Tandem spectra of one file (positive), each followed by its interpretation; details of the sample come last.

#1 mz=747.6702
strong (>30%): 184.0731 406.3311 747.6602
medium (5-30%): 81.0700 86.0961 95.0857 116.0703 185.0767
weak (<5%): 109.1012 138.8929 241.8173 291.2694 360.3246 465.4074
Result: Fragments with one fitting formula: 116.0703 C5H10NO2+, 109.1012 C8H13+, 95.0857 C7H11+, 86.0961 C5H12N+, 81.0700 C6H9+. No confident formula. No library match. Elutes at 465 s.

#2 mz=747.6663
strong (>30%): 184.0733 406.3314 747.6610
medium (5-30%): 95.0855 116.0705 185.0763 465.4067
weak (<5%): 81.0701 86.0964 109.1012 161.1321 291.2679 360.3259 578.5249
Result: Fragments with one fitting formula: 161.1321 C12H17+, 116.0705 C5H10NO2+, 109.1012 C8H13+, 95.0855 C7H11+, 86.0964 C5H12N+, 81.0701 C6H9+. No confident formula. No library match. Elutes at 466 s.

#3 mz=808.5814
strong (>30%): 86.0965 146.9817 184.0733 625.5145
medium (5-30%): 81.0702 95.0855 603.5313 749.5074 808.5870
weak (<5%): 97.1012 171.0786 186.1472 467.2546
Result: C44H84NNaO8P+; most likely C44H84NO8P as [M+Na]+. No structure assigned. Class: Glycerophospholipids. (p = 0.72). Elutes at 467 s.
Peak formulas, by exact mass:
81.0702: C6H9+
86.0965: C5H12N+
95.0855: C7H11+
97.1012: C7H13+
146.9817: C2H5NaO4P+
467.2546: C23H41NaO6P+
603.5313: C37H72NaO4+
749.5074: C41H75NaO8P+
808.5870: C44H84NNaO8P+ precursor

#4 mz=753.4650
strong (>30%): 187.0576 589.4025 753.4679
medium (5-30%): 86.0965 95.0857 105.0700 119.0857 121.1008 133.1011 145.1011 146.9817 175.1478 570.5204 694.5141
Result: Fragments with one fitting formula: 145.1011 C11H13+, 133.1011 C10H13+, 121.1008 C9H13+, 119.0857 C9H11+, 105.0700 C8H9+, 95.0857 C7H11+, 86.0965 C5H12N+. No confident formula. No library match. Elutes at 467 s.

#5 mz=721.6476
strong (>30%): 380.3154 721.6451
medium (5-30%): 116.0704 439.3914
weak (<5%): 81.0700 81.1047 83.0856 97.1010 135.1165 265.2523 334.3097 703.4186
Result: Fragments with one fitting formula: 135.1165 C10H15+, 116.0704 C5H10NO2+, 97.1010 C7H13+, 83.0856 C6H11+, 81.0700 C6H9+. Tentative formulas, best first: C44H85N2O5+ 0.12. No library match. Elutes at 472 s.

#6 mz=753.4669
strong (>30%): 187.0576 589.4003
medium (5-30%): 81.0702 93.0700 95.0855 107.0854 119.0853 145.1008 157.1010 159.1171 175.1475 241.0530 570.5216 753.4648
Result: Ion formula probably C46H66NaO7+. (p = 0.72). Elutes at 473 s.
Structure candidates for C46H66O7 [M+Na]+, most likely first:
Myxoxanthophyll, CC(C=CC=C(C)C=CC=C(C)C=CC(OC1OC(C)C(O)C(O)C1O)C(C)(C)O)=CC=CC=C(C)C=CC=C(C)C=CC1=C(C)CC(O)CC1(C)C, p=0.15
not listed, p=0.85
Peak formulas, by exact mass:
81.0702: C6H9+
93.0700: C7H9+
95.0855: C7H11+
107.0854: C8H11+
119.0853: C9H11+
145.1008: C11H13+
157.1010: C12H13+
159.1171: C12H15+
175.1475: C13H19+
187.0576: C6H12NaO5+
589.4003: C40H54NaO2+
753.4648: C46H66NaO7+ precursor

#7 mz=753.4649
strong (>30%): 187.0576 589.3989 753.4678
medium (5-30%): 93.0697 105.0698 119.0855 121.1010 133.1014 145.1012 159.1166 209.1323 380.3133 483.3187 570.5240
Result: C46H66NaO7+; most likely C46H66O7 as [M+Na]+. No structure assigned. Class: Prenol lipids. (p = 0.71). Elutes at 475 s.
Structure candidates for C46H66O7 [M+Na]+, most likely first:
Myxoxanthophyll, CC(C=CC=C(C)C=CC=C(C)C=CC(OC1OC(C)C(O)C(O)C1O)C(C)(C)O)=CC=CC=C(C)C=CC=C(C)C=CC1=C(C)CC(O)CC1(C)C, p=0.15
not listed, p=0.85
Peak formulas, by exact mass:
93.0697: C7H9+
105.0698: C8H9+
119.0855: C9H11+
121.1010: C9H13+
133.1014: C10H13+
145.1012: C11H13+
159.1166: C12H15+
187.0576: C6H12NaO5+
209.1323: C16H17+
589.3989: C40H54NaO2+
753.4678: C46H66NaO7+ precursor

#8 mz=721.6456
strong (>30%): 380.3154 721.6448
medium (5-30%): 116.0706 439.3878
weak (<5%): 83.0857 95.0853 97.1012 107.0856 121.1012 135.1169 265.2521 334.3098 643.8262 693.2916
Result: Tentative formulas, best first: C44H85N2O5+ 0.65. If C44H85N2O5+: peaks explained: 439.3878 C26H51N2O3+, 380.3154 C23H42NO3+, 334.3098 C22H40NO+, 265.2521 C18H33O+, 135.1169 C10H15+, 121.1012 C9H13+, 116.0706 C5H10NO2+, 107.0856 C8H11+, 97.1012 C7H13+, 95.0853 C7H11+, 83.0857 C6H11+. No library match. Elutes at 477 s.

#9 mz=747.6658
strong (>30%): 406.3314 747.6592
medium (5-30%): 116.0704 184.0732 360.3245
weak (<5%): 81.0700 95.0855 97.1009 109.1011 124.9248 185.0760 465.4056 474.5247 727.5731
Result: Fragments with one fitting formula: 116.0704 C5H10NO2+, 109.1011 C8H13+, 97.1009 C7H13+, 95.0855 C7H11+, 81.0700 C6H9+. No confident formula. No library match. Elutes at 478 s.

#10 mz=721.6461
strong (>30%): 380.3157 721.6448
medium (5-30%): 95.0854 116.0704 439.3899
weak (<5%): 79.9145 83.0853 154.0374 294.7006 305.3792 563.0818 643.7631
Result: Fragments with one fitting formula: 116.0704 C5H10NO2+, 95.0854 C7H11+, 83.0853 C6H11+. Tentative formulas, best first: C44H85N2O5+ 0.25. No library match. Elutes at 485 s.

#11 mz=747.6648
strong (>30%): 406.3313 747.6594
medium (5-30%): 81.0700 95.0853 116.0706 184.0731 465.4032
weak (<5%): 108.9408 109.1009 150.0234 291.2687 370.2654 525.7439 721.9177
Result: Fragments with one fitting formula: 116.0706 C5H10NO2+, 109.1009 C8H13+, 95.0853 C7H11+, 81.0700 C6H9+. No confident formula. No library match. Elutes at 487 s.

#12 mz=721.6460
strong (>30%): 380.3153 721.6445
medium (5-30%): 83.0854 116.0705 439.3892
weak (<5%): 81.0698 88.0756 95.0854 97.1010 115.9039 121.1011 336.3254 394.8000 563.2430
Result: Fragments with one fitting formula: 121.1011 C9H13+, 116.0705 C5H10NO2+, 95.0854 C7H11+, 83.0854 C6H11+. Tentative formulas, best first: C44H85N2O5+ 0.32. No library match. Elutes at 491 s.

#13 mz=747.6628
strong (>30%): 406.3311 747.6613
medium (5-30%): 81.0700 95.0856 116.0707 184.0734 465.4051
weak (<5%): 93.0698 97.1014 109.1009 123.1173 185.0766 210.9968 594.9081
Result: Fragments with one fitting formula: 123.1173 C9H15+, 116.0707 C5H10NO2+, 109.1009 C8H13+, 97.1014 C7H13+, 95.0856 C7H11+, 93.0698 C7H9+, 81.0700 C6H9+. No confident formula. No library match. Elutes at 492 s.

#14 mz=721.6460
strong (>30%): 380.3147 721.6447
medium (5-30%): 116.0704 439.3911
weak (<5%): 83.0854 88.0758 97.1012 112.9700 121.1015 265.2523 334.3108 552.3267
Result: Fragments with one fitting formula: 121.1015 C9H13+, 116.0704 C5H10NO2+, 97.1012 C7H13+, 88.0758 C4H10NO+, 83.0854 C6H11+. Tentative formulas, best first: C44H85N2O5+ 0.40. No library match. Elutes at 496 s.

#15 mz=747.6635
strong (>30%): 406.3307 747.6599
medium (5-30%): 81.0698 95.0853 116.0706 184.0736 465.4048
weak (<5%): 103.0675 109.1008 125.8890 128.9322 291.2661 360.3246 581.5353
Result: Fragments with one fitting formula: 116.0706 C5H10NO2+, 109.1008 C8H13+, 95.0853 C7H11+, 81.0698 C6H9+. No confident formula. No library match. Elutes at 497 s.

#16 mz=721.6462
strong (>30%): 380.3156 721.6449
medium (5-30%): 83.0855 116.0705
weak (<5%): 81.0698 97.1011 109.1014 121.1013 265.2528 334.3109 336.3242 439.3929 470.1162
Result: Fragments with one fitting formula: 116.0705 C5H10NO2+, 97.1011 C7H13+, 83.0855 C6H11+, 81.0698 C6H9+. Tentative formulas, best first: C44H85N2O5+ 0.47. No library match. Elutes at 501 s.

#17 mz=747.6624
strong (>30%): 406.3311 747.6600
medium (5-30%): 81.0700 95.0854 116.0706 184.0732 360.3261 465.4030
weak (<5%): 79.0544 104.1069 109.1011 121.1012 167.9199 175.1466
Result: Fragments with one fitting formula: 121.1012 C9H13+, 116.0706 C5H10NO2+, 109.1011 C8H13+, 95.0854 C7H11+, 81.0700 C6H9+. Tentative formulas, best first: C46H87N2O5+ 0.18. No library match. Elutes at 508 s.

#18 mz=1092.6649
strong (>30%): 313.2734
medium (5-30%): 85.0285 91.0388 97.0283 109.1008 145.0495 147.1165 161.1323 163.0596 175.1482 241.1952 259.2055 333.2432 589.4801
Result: Fragments with one fitting formula: 161.1323 C12H17+, 147.1165 C11H15+, 145.0495 C6H9O4+, 109.1008 C8H13+, 97.0283 C5H5O2+, 91.0388 C3H7O3+, 85.0285 C4H5O2+. No confident formula. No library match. Elutes at 508 s.

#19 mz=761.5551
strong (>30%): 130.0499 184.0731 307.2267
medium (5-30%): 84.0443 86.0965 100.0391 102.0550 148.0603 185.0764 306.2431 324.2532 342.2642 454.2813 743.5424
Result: Precursor loses H2O to 743.5424. Fragments with one fitting formula: 148.0603 C5H10NO4+, 130.0499 C5H8NO3+, 102.0550 C4H8NO2+, 100.0391 C4H6NO2+, 86.0965 C5H12N+, 84.0443 C4H6NO+. Commonly read as 84.0443 (glutamate or glutamine fragment), though other structures fit. No confident formula. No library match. Elutes at 509 s.

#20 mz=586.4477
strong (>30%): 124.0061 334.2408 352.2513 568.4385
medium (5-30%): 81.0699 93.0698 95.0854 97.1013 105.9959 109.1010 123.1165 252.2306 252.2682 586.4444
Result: C33H64NO5S+; most likely C33H63NO5S as [M+H]+. No structure assigned. Class: Fatty Acyls. (p = 0.74). Elutes at 510 s.
Structure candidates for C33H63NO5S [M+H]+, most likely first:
CCCC=CCC=CCCCCCCCC(=O)NC(CS(=O)(=O)O)C(O)CCCCCCCCCCCCCC, p=0.30
not listed, p=0.70
Peak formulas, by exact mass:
81.0699: C6H9+
93.0698: C7H9+
95.0854: C7H11+
97.1013: C7H13+
105.9959: C2H4NO2S+
109.1010: C8H13+
123.1165: C9H15+
124.0061: C2H6NO3S+
252.2682: C17H34N+
334.2408: C17H36NO3S+
352.2513: C17H38NO4S+
568.4385: C33H62NO4S+
586.4444: C33H64NO5S+ precursor

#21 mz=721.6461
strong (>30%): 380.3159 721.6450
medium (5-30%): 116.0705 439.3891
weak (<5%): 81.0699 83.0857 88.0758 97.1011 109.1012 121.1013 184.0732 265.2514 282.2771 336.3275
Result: Fragments with one fitting formula: 116.0705 C5H10NO2+, 109.1012 C8H13+, 97.1011 C7H13+, 83.0857 C6H11+, 81.0699 C6H9+. Tentative formulas, best first: C44H85N2O5+ 0.34. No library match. Elutes at 511 s.

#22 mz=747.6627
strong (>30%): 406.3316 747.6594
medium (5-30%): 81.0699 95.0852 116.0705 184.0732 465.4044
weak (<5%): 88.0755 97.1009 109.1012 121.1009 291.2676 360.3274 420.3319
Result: Fragments with one fitting formula: 121.1009 C9H13+, 116.0705 C5H10NO2+, 109.1012 C8H13+, 95.0852 C7H11+, 88.0755 C4H10NO+, 81.0699 C6H9+. Tentative formulas, best first: C46H87N2O5+ 0.09. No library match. Elutes at 513 s.

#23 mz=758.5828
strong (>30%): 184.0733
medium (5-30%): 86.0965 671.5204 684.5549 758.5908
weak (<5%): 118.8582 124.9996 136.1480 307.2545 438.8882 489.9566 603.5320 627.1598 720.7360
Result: Fragments with one fitting formula: 86.0965 C5H12N+. Tentative formulas, best first: C46H81NO5P+ 0.15. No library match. Elutes at 513 s.

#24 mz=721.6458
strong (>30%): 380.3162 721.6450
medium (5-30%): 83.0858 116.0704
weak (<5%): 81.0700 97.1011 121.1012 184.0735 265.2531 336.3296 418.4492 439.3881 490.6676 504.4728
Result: Tentative formulas, best first: C44H85N2O5+ 0.72. If C44H85N2O5+: fragments: 439.3881 C26H51N2O3+, 380.3162 C23H42NO3+, 265.2531 C18H33O+, 121.1012 C9H13+, 116.0704 C5H10NO2+, 97.1011 C7H13+, 83.0858 C6H11+, 81.0700 C6H9+. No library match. Elutes at 517 s.

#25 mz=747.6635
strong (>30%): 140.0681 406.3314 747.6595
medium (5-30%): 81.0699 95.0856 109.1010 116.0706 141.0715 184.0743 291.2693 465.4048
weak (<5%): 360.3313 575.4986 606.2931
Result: Fragments with one fitting formula: 116.0706 C5H10NO2+, 109.1010 C8H13+, 95.0856 C7H11+, 81.0699 C6H9+. No confident formula. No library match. Elutes at 518 s.

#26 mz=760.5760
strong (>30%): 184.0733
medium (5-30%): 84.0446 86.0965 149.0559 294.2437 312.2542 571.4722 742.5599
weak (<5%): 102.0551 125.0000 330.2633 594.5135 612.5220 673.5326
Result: A weak lead: PC 34:2, C42H80NO8P, [M+H]+. The selected precursor is its M+2 isotope peak. (p = 0.63). Elutes at 519 s.

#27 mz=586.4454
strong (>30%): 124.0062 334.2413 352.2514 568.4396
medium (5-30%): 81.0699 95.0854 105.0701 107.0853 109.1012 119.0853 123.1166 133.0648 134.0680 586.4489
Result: Fragments with one fitting formula: 123.1166 C9H15+, 119.0853 C9H11+, 109.1012 C8H13+, 107.0853 C8H11+, 105.0701 C8H9+, 95.0854 C7H11+, 81.0699 C6H9+. No confident formula. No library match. Elutes at 521 s.

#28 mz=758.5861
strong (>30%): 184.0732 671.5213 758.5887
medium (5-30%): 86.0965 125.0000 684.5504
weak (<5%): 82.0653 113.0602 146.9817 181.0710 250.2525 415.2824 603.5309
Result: Tentative formulas, best first: C39H81N3NaO9+ 0.61. The first would be C39H81N3O9 as [M+Na]+. If C39H81N3NaO9+: peaks explained: 671.5213 C37H71N2O8+, 250.2525 C17H32N+, 86.0965 C5H12N+. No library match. Elutes at 522 s.

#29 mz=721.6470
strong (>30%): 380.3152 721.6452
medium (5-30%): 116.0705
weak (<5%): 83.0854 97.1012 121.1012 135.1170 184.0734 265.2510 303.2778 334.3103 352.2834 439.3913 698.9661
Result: Fragments with one fitting formula: 135.1170 C10H15+, 116.0705 C5H10NO2+. No confident formula. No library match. Elutes at 522 s.

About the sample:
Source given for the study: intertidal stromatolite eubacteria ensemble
Instrument: Q Exactive
Preparation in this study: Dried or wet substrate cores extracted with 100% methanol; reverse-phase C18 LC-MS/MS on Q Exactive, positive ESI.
Study design: Stromatolite substrate cores from an intertidal barrage pool were sampled in triplicate at flagged sites over two days, with a few samples from a second site. The study profiles metabolites by depth in the core and by pool region, paired with water DOM samples.
Material: stromatolite substrate core
Core depth: middle
Extract: methanol (100%)
Time: day 2
Method: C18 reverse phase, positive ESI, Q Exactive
Setting: Lower of pool
Study: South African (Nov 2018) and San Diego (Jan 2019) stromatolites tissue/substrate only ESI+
